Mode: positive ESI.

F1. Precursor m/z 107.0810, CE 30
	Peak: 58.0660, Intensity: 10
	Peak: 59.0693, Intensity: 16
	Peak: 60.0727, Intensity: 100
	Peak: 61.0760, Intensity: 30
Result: Tentative composition C3H11N2O2+. Another ion of the same compound would help confirm this. Much of the strong signal is not assigned to this ion. tR 7.9 min.

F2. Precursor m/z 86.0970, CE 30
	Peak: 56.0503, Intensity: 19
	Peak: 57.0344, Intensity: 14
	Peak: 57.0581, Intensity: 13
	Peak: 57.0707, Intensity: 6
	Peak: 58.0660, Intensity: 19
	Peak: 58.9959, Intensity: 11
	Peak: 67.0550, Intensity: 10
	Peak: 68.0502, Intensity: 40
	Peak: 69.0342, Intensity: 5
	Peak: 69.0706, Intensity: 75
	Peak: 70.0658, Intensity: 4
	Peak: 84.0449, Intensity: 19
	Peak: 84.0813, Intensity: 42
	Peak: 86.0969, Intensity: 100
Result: Likely formula C5H11N ([M+H]+, ion C5H12N+). tR 8.0 min.

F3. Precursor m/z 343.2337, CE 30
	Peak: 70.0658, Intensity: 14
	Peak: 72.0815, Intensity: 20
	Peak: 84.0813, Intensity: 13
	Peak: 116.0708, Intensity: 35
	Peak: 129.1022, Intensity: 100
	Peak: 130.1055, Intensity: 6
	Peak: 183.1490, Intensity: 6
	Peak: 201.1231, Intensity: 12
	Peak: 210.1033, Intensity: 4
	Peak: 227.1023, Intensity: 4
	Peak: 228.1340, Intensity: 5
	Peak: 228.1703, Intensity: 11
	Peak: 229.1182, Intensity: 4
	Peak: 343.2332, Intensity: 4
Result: Tentatively Lys-Val-Pro, CC(C)C(NC(=O)C(N)CCCCN)C(=O)N1CCCC1C(=O)O or a related isomer (C16H30N4O4, [M+H]+). Likely class: Carboxylic acids and derivatives. (p = 0.66). tR 7.8 min.
Ranked candidates for C16H30N4O4 [M+H]+: Lys-Val-Pro, CC(C)C(NC(=O)C(N)CCCCN)C(=O)N1CCCC1C(=O)O 66%; something else 34%
Annotated peaks: m/z 70.0658 C4H8N+; m/z 72.0815 C4H10N+; m/z 84.0813 C5H10N+; m/z 116.0708 C5H10NO2+; m/z 129.1022 C6H13N2O+; m/z 183.1490 C10H19N2O+; m/z 201.1231 C9H17N2O3+; m/z 228.1340 C10H18N3O3+; m/z 228.1703 C11H22N3O2+; m/z 343.2332 C16H31N4O4+ (precursor)

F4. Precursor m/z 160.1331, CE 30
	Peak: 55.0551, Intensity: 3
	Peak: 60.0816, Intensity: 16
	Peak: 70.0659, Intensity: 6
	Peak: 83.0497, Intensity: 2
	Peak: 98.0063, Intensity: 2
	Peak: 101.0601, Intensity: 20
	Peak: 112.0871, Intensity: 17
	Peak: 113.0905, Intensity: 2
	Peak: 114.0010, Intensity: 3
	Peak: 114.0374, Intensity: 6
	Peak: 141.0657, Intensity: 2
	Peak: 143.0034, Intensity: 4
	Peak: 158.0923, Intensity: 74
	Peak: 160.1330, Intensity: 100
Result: Ion formula C8H18NO2+; adduct and structure open. tR 7.6 min.

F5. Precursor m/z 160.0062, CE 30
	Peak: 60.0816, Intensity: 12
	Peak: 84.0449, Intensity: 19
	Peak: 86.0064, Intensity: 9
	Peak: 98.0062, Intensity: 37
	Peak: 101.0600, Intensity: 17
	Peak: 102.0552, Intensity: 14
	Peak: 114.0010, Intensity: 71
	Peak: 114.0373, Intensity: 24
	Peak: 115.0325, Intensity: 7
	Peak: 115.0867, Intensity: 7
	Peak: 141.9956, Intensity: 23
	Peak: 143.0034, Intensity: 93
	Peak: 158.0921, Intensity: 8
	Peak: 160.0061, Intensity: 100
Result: Likely formula C5H5NO3S ([M+H]+, ion C5H6NO3S+). (p = 0.81). tR 7.9 min.
Ranked candidates for C5H5NO3S [M+H]+: O=C(O)C1=NC=CS(O)=C1 (in silico) 18%; something else 82%
Annotated peaks: m/z 84.0449 C4H6NO+ loss of CO2S; m/z 86.0064 C3H4NS+ loss of C2H2O3; m/z 98.0062 C4H4NS+ loss of CH2O3; m/z 114.0010 C4H4NOS+ loss of CH2O2; m/z 141.9956 C5H4NO2S+ loss of H2O; m/z 143.0034 C5H5NO2S+•; m/z 160.0061 C5H6NO3S+ (precursor)

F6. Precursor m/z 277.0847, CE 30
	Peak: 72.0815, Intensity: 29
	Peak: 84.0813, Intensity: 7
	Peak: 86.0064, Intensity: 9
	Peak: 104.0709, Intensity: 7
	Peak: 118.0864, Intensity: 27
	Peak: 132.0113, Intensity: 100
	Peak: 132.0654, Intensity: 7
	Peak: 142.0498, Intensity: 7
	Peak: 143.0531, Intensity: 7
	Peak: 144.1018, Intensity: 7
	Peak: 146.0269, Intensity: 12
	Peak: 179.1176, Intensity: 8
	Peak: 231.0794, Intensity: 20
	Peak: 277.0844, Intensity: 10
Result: Likely formula C10H16N2O5S ([M+H]+, ion C10H17N2O5S+). A better scan would help confirm this. (p = 0.88). tR 7.9 min.
Annotated peaks: m/z 72.0815 C4H10N+; m/z 84.0813 C5H10N+; m/z 86.0064 C3H4NS+; m/z 104.0709 C4H10NO2+; m/z 118.0864 C5H12NO2+; m/z 132.0113 C4H6NO2S+; m/z 132.0654 C5H10NO3+; m/z 142.0498 C6H8NO3+; m/z 143.0531 C7H11OS+; m/z 144.1018 C7H14NO2+; m/z 146.0269 C5H8NO2S+; m/z 179.1176 C10H15N2O+ loss of H2O4S; m/z 231.0794 C9H15N2O3S+ loss of CH2O2; m/z 277.0844 C10H17N2O5S+ (precursor)

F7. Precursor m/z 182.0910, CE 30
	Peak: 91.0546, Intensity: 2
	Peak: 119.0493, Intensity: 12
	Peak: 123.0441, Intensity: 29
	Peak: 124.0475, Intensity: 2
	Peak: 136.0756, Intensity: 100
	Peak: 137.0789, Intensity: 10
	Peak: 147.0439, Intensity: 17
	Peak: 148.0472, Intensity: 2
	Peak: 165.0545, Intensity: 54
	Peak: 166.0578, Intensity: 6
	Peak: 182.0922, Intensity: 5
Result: By mass alone: 136.0756 C8H10NO+, 123.0441 C7H7O2+. Often a marker: 136.0756 (tyrosine immonium); isomers are possible. The spectrum may be mixed. tR 7.8 min.

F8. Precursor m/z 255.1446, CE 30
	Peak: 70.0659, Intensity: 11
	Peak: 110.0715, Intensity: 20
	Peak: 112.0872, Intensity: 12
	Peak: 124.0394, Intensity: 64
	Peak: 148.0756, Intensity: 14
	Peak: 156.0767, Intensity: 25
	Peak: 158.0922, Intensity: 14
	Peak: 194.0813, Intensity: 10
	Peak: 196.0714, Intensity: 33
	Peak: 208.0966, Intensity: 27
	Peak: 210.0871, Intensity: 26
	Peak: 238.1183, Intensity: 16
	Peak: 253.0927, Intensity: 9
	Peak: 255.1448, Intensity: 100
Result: Tentative composition C11H19N4O3+. (p = 0.65). tR 7.7 min.
Annotated peaks: m/z 70.0659 C4H8N+; m/z 110.0715 C5H8N3+; m/z 112.0872 C5H10N3+; m/z 124.0394 C6H6NO2+; m/z 148.0756 C9H10NO+; m/z 156.0767 C6H10N3O2+ loss of C5H9NO; m/z 158.0922 C6H12N3O2+ loss of C5H7NO; m/z 194.0813 C10H12NO3+ loss of CH7N3; m/z 196.0714 C8H10N3O3+ loss of C3H9N; m/z 210.0871 C9H12N3O3+ loss of C2H7N; m/z 238.1183 C11H16N3O3+ loss of NH3; m/z 255.1448 C11H19N4O3+ (precursor)

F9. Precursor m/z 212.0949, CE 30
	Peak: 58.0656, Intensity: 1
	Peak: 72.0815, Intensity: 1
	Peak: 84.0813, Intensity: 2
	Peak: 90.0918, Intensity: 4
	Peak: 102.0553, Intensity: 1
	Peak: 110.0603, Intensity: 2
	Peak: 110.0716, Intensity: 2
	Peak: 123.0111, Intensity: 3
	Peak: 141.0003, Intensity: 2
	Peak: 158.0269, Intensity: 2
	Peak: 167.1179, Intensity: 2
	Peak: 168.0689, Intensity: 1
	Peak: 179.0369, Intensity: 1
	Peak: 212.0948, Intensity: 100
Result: Likely formula C7H17NO4S ([M+H]+, ion C7H18NO4S+). Likely class: Organic sulfonic acids and derivatives. (p = 0.77). tR 7.6 min.
Ranked candidates for C7H17NO4S [M+H]+: C[N+](C)(CCO)CCCS(=O)(=O)[O-] 52%; something else 48%
Annotated peaks: m/z 58.0656 C3H8N+; m/z 72.0815 C4H10N+; m/z 84.0813 C5H10N+; m/z 90.0918 C4H12NO+; m/z 102.0553 C4H8NO2+; m/z 110.0603 C6H8NO+; m/z 123.0111 C3H7O3S+ loss of C4H11NO; m/z 168.0689 C5H14NO3S+ loss of C2H4O; m/z 212.0948 C7H18NO4S+ (precursor)

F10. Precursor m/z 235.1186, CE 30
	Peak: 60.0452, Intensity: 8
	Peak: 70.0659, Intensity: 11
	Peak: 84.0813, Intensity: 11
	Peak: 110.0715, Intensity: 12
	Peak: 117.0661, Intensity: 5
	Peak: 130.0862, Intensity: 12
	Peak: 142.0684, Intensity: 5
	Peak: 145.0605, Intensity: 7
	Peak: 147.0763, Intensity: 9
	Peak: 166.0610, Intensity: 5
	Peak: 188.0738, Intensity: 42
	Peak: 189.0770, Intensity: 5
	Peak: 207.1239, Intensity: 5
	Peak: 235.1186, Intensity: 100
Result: Ion formula C11H15N4O2+; adduct and structure open. Likely class: Carboxylic acids and derivatives. A better scan would help confirm this. (p = 0.94). tR 7.8 min.
Annotated peaks: m/z 60.0452 C2H6NO+; m/z 70.0659 C4H8N+; m/z 84.0813 C5H10N+; m/z 110.0715 C5H8N3+; m/z 117.0661 C4H9N2O2+; m/z 130.0862 C6H12NO2+; m/z 166.0610 C7H8N3O2+ loss of C4H7N; m/z 207.1239 C10H15N4O+ loss of CO

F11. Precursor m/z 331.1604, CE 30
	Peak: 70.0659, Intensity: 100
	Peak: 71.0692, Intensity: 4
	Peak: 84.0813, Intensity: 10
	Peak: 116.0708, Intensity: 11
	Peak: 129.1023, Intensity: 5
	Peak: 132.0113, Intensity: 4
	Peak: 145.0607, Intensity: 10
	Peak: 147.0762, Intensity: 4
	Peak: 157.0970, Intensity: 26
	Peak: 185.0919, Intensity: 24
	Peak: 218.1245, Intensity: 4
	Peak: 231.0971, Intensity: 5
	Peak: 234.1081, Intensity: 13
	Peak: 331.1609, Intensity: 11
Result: Likely formula C13H22N4O6 ([M+H]+, ion C13H23N4O6+). (p = 0.82). tR 7.7 min.
Ranked candidates for C13H22N4O6 [M+H]+: CC(NC(=O)CNC(=O)C(CO)NC(=O)C1CCCN1)C(=O)O (in silico) 13%; something else 87%
Annotated peaks: m/z 70.0659 C4H8N+; m/z 84.0813 C5H10N+; m/z 116.0708 C5H10NO2+; m/z 129.1023 C6H13N2O+; m/z 145.0607 C5H9N2O3+; m/z 147.0762 C5H11N2O3+; m/z 157.0970 C7H13N2O2+; m/z 185.0919 C8H13N2O3+; m/z 231.0971 C9H15N2O5+; m/z 234.1081 C8H16N3O5+ loss of C5H7NO; m/z 331.1609 C13H23N4O6+ (precursor)

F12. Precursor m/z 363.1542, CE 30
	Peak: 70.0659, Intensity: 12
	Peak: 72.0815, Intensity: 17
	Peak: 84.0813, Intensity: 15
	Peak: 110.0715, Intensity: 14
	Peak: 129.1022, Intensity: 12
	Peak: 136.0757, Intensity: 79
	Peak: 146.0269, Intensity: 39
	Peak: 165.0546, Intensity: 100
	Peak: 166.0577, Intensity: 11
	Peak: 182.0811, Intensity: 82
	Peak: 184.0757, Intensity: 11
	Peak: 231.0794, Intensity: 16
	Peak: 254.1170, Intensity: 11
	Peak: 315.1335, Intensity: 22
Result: [2M+H]+ of C9H11NO3, probably Tyrosine, NC(Cc1ccc(O)cc1)C(=O)O. Another ion of the same compound would help confirm this. (p = 0.86). tR 7.8 min.
Annotated peaks: m/z 70.0659 C4H8N+; m/z 72.0815 C4H10N+; m/z 84.0813 C5H10N+; m/z 129.1022 C6H13N2O+; m/z 136.0757 C8H10NO+ tyrosine immonium; m/z 165.0546 C9H9O3+; m/z 182.0811 C9H12NO3+; m/z 184.0757 C12H10NO+; m/z 254.1170 C16H16NO2+; m/z 315.1335 C17H19N2O4+ loss of CH4O2

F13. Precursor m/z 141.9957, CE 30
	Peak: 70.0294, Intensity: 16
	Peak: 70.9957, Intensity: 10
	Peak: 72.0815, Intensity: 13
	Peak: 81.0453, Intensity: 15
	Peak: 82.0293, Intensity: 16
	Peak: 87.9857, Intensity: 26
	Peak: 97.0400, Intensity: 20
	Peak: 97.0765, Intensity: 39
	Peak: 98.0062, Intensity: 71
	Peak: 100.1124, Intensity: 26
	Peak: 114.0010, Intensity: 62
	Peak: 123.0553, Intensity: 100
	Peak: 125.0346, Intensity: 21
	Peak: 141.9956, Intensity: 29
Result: Tentative composition C5H4NO2S+. tR 7.9 min.

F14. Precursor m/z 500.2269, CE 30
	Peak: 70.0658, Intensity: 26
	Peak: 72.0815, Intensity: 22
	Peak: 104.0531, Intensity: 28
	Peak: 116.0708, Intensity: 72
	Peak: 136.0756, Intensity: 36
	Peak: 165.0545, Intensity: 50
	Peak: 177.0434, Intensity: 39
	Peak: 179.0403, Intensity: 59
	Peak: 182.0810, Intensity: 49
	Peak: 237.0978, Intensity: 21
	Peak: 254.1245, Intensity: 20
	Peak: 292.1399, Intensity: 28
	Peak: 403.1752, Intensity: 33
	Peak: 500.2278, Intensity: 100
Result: By mass alone: 136.0756 C8H10NO+, 116.0708 C5H10NO2+, 72.0815 C4H10N+, 70.0658 C4H8N+. Often a marker: 136.0756 (tyrosine immonium), 70.0658 (proline immonium); isomers are possible. Tentative formulas, best first: C19H38N3O10S+ (94% of fragment height). tR 7.8 min.

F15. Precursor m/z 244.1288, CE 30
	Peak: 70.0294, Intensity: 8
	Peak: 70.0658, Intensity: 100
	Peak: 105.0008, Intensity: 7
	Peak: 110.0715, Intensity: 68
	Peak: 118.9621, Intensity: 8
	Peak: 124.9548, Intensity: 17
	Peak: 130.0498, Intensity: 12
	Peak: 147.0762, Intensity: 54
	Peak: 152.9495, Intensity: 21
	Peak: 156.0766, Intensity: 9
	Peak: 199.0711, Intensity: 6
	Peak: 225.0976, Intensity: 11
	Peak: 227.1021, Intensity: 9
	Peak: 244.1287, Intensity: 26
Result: Tentatively Pro-Gln, NC(=O)CCC(NC(=O)C1CCCN1)C(=O)O or a related isomer (C10H17N3O4, [M+H]+). (p = 0.63). tR 8.0 min.
Ranked candidates for C10H17N3O4 [M+H]+: Pro-Gln, NC(=O)CCC(NC(=O)C1CCCN1)C(=O)O 63%; something else 37%
Annotated peaks: m/z 70.0294 C3H4NO+; m/z 70.0658 C4H8N+; m/z 110.0715 C5H8N3+; m/z 130.0498 C5H8NO3+; m/z 147.0762 C5H11N2O3+ loss of C5H7NO; m/z 156.0766 C6H10N3O2+ loss of C4H8O2; m/z 199.0711 C8H11N2O4+ loss of C2H7N; m/z 227.1021 C10H15N2O4+ loss of NH3; m/z 244.1287 C10H18N3O4+ (precursor)

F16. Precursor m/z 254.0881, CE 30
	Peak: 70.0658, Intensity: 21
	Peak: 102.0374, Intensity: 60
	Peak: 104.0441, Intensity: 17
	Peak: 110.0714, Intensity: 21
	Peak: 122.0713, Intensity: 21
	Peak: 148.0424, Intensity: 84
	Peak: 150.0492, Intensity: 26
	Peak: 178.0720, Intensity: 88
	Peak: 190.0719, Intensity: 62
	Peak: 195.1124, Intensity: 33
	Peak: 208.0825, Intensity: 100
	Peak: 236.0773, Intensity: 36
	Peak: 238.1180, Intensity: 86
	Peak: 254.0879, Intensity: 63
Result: Precursor loses H2O to 236.0773, CH2O2 to 208.0825, CH2O2 + H2O to 190.0719. By mass alone: 122.0713 C6H8N3+, 110.0714 C5H8N3+. Often a marker: 110.0714 (histidine immonium); isomers are possible. tR 8.0 min.

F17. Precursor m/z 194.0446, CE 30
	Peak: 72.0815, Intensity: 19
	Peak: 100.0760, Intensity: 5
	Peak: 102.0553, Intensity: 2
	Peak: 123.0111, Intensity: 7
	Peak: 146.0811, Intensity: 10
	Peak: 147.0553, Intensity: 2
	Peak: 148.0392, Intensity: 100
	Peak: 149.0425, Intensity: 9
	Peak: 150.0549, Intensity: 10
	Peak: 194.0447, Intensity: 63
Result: [M+H]+ of C9H7NO4, probably Dopachrome, O=C1C=C2CC(C(=O)O)NC2=CC1=O. (p = 0.71). tR 7.6 min.
Ranked candidates for C9H7NO4 [M+H]+: Dopachrome, O=C1C=C2CC(C(=O)O)NC2=CC1=O 71%; something else 29%
Annotated peaks: m/z 148.0392 C8H6NO2+ loss of CH2O2; m/z 150.0549 C8H8NO2+ loss of CO2; m/z 194.0447 C9H8NO4+ (precursor)

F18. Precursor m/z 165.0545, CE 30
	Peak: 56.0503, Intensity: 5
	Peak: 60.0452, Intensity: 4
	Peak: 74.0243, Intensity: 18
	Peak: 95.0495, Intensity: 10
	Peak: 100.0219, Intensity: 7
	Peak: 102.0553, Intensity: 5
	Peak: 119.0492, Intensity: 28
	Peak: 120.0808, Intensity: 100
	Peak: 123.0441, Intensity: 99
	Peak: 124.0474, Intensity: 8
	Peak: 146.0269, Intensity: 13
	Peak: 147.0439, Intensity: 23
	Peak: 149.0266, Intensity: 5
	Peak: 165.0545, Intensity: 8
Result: Precursor loses H2O to 147.0439, C2H2O to 123.0441, CH2O2 to 119.0492. By mass alone: 123.0441 C7H7O2+, 95.0495 C6H7O+. tR 8.1 min.

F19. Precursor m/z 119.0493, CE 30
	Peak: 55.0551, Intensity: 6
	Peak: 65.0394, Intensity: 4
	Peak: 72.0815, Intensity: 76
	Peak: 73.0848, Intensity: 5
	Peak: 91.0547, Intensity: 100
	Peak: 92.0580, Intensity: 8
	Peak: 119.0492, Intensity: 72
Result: Tentative composition C8H7O+. May be an in-source fragment. (p = 0.51). tR 7.7 min.
Annotated peaks: m/z 65.0394 C5H5+ loss of C3H2O; m/z 91.0547 C7H7+ loss of CO; m/z 119.0492 C8H7O+ (precursor)

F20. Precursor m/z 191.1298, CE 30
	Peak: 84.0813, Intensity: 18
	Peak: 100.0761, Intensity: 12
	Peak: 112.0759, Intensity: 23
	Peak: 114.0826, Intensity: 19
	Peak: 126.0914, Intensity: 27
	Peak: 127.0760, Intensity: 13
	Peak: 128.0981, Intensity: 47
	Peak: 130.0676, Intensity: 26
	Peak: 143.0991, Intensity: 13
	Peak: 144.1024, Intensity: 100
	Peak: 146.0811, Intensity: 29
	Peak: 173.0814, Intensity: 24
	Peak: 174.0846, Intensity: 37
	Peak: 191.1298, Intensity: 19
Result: Ion formula C8H17N2O3+; adduct and structure open. The selected precursor is its M+2 isotope peak. (p = 0.92) The spectrum may be mixed. tR 7.6 min.

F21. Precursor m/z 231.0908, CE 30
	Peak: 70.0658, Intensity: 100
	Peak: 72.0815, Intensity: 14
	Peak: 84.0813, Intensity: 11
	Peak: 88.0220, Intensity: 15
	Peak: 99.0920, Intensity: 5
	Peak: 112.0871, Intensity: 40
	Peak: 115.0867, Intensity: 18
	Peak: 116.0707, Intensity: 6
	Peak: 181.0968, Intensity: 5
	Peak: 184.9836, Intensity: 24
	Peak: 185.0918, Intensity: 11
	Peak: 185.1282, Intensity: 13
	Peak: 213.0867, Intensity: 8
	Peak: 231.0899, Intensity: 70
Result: By mass alone: 116.0707 C5H10NO2+, 115.0867 C5H11N2O+, 112.0871 C5H10N3+, 99.0920 C5H11N2+, 84.0813 C5H10N+, 72.0815 C4H10N+, 70.0658 C4H8N+. Often a marker: 70.0658 (proline immonium); isomers are possible. Tentative formulas, best first: C8H15N4O2S+ (72% of fragment height). tR 8.0 min.

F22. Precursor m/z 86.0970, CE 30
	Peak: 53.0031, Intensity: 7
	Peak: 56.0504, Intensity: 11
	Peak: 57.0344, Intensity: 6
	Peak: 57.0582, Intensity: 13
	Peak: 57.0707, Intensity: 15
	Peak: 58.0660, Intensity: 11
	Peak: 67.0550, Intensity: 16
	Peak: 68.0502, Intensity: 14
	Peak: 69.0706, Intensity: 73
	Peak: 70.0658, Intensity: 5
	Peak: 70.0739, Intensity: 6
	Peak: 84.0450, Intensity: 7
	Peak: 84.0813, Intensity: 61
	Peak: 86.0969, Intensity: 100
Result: Likely formula C5H11N ([M+H]+, ion C5H12N+). (p = 0.75). tR 7.7 min.
Ranked candidates for C5H11N [M+H]+: Piperidine, C1CCNCC1 19%; Cyclopentylamine, NC1CCCC1 6%; something else 75%
Annotated peaks: m/z 56.0504 C3H6N+ loss of C2H6; m/z 57.0707 C4H9+ loss of CH3N; m/z 58.0660 C3H8N+ loss of C2H4; m/z 69.0706 C5H9+ loss of NH3; m/z 70.0658 C4H8N+ loss of CH4; m/z 86.0969 C5H12N+ (precursor)

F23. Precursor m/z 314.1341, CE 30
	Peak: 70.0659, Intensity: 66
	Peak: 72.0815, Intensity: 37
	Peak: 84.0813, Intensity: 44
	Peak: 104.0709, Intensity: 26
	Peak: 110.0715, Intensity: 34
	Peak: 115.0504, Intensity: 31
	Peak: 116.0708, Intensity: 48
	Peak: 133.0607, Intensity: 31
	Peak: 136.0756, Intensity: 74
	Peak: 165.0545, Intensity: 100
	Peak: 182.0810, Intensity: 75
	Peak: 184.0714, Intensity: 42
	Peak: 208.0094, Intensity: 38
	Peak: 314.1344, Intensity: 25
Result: Tentative formulas, best first: C13H20N3O6+ (80% of fragment height). The first would be C13H19N3O6 as [M+H]+. Assuming C13H20N3O6+: fragment formulas: 184.0714 C7H10N3O3+, 182.0810 C9H12NO3+, 165.0545 C9H9O3+, 136.0756 C8H10NO+, 133.0607 C4H9N2O3+, 116.0708 C5H10NO2+, 115.0504 C4H7N2O2+, 110.0715 C5H8N3+, 104.0709 C4H10NO2+, 84.0813 C5H10N+, 72.0815 C4H10N+, 70.0659 C4H8N+. tR 7.9 min.

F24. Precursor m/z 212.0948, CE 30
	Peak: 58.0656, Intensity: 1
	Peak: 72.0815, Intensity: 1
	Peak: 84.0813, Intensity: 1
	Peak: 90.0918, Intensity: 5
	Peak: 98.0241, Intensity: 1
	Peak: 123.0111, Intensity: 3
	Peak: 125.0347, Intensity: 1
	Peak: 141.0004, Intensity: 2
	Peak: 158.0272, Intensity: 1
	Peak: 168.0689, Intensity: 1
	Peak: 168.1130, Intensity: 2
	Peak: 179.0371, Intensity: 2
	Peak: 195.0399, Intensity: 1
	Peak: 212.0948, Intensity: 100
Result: [M+H]+ of C7H17NO4S; best candidate, uncertain: C[N+](C)(CCO)CCCS(=O)(=O)[O-]. (p = 0.63). tR 7.8 min.
Ranked candidates for C7H17NO4S [M+H]+: C[N+](C)(CCO)CCCS(=O)(=O)[O-] 63%; something else 37%
Annotated peaks: m/z 58.0656 C3H8N+; m/z 72.0815 C4H10N+; m/z 84.0813 C5H10N+; m/z 90.0918 C4H12NO+; m/z 98.0241 C4H4NO2+; m/z 123.0111 C3H7O3S+ loss of C4H11NO; m/z 168.0689 C5H14NO3S+ loss of C2H4O; m/z 212.0948 C7H18NO4S+ (precursor)

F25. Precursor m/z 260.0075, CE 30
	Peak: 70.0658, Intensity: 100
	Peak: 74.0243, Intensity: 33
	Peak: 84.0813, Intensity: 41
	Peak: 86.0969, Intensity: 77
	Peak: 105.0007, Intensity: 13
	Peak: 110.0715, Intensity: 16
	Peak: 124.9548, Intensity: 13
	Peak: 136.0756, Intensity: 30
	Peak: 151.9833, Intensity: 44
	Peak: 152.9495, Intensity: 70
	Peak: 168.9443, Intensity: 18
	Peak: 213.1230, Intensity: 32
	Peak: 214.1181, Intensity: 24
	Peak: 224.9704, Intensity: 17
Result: Precursor loses H2O + NH3 to 224.9704, C3H9NO2 to 168.9443. By mass alone: 74.0243 C2H4NO2+. tR 8.0 min.

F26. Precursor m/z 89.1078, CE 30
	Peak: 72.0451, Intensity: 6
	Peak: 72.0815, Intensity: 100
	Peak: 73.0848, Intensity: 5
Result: Likely formula C4H12N2 ([M+H]+, ion C4H13N2+). Likely class: Organonitrogen compounds. (p = 0.88). tR 7.9 min.
Ranked candidates for C4H12N2 [M+H]+: Putrescine, NCCCCN 45%; something else 55%
Annotated peaks: m/z 72.0815 C4H10N+ loss of NH3

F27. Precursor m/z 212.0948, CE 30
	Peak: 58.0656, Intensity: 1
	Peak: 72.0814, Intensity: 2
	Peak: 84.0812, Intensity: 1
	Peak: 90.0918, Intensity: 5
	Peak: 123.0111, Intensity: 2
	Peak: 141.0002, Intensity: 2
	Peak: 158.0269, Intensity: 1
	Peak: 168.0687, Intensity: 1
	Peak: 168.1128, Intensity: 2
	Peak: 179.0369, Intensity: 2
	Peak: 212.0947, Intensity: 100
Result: [M+H]+ of C7H17NO4S; best candidate, uncertain: C[N+](C)(CCO)CCCS(=O)(=O)[O-]. (p = 0.63). tR 8.0 min.
Ranked candidates for C7H17NO4S [M+H]+: C[N+](C)(CCO)CCCS(=O)(=O)[O-] 63%; something else 37%
Annotated peaks: m/z 58.0656 C3H8N+; m/z 72.0814 C4H10N+; m/z 84.0812 C5H10N+; m/z 90.0918 C4H12NO+; m/z 123.0111 C3H7O3S+ loss of C4H11NO; m/z 168.0687 C5H14NO3S+ loss of C2H4O; m/z 212.0947 C7H18NO4S+ (precursor)

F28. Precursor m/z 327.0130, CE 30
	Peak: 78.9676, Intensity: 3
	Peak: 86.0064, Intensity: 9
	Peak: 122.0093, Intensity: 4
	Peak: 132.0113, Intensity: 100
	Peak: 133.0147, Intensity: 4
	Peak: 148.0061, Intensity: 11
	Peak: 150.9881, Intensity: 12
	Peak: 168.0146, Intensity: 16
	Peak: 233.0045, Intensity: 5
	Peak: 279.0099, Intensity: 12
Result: Likely formula C9H14N2O5S3 ([M+H]+, ion C9H15N2O5S3+). (p = 0.84). tR 7.7 min.
Annotated peaks: m/z 86.0064 C3H4NS+; m/z 132.0113 C4H6NO2S+; m/z 148.0061 C4H6NO3S+; m/z 150.9881 C4H7O2S2+; m/z 168.0146 C4H10NO2S2+; m/z 233.0045 C7H9N2O3S2+ loss of C2H6O2S; m/z 279.0099 C8H11N2O5S2+ loss of CH4S

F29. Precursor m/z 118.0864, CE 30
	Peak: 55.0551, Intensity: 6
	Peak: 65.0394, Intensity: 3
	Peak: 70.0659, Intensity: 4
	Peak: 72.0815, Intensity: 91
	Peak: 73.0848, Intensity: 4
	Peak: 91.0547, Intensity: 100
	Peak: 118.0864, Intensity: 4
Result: Ion formula C5H12NO2+; adduct and structure open. Much of the strong signal is not assigned to this ion. tR 7.7 min.

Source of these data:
Organism: Mus musculus gut microbiota
MS platform: Thermo Q Exactive Orbitrap
Sample: dose: 4 g/L; time: 24 h; treatment: 13C-cellulose; method: HILIC positive mode; material: culture medium of fecal microbiota; chromatography: HILIC; SeQuant ZIC-HILIC (150 x 2.1mm, 5um)
Dataset: Analysis of metabolites in gut microbioal culture media and microbial cells
Repository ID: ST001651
